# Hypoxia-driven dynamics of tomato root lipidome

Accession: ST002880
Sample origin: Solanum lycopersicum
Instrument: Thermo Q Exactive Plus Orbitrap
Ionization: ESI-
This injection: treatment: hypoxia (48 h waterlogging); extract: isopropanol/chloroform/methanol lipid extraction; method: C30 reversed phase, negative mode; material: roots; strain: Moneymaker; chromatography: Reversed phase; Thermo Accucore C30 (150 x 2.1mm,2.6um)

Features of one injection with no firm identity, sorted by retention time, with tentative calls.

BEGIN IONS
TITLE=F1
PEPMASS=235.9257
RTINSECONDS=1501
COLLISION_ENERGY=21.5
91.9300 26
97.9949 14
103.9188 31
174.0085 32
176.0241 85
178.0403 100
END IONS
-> Likely inorganic or metal-containing ion. A better scan would help confirm this. Estimated probability 0.78.

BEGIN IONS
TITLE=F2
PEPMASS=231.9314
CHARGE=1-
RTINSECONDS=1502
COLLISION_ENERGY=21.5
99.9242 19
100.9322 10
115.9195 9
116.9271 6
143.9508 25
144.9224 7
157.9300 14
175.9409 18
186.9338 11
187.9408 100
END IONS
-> Likely inorganic or metal-containing ion. Estimated probability 0.80.

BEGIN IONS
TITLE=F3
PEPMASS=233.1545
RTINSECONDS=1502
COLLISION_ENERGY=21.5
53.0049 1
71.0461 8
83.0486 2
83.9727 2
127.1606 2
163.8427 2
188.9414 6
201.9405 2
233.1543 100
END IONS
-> Likely inorganic or metal-containing ion. A better scan would help confirm this. Estimated probability 0.78.

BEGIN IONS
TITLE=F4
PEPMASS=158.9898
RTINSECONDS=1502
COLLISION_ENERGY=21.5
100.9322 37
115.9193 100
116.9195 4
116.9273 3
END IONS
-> Likely inorganic or metal-containing ion. Estimated probability 0.80. The spectrum may be mixed.

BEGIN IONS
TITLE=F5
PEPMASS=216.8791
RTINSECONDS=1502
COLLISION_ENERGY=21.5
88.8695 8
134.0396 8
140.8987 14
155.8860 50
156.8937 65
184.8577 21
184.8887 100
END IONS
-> Likely inorganic or metal-containing ion. Estimated probability 0.80.

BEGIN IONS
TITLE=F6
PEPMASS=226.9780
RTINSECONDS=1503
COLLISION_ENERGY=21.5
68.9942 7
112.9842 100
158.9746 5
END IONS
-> Likely inorganic or metal-containing ion. A better scan would help confirm this. Estimated probability 0.78.

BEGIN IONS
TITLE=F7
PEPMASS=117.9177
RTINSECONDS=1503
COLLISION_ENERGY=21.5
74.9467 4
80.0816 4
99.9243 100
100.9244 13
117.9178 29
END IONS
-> Likely inorganic or metal-containing ion. A better scan would help confirm this. Estimated probability 0.78. The spectrum may be mixed.

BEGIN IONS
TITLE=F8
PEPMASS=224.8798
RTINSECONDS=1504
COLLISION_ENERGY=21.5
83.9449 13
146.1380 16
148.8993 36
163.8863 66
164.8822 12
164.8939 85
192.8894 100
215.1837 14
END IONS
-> Likely inorganic or metal-containing ion. Estimated probability 0.80.
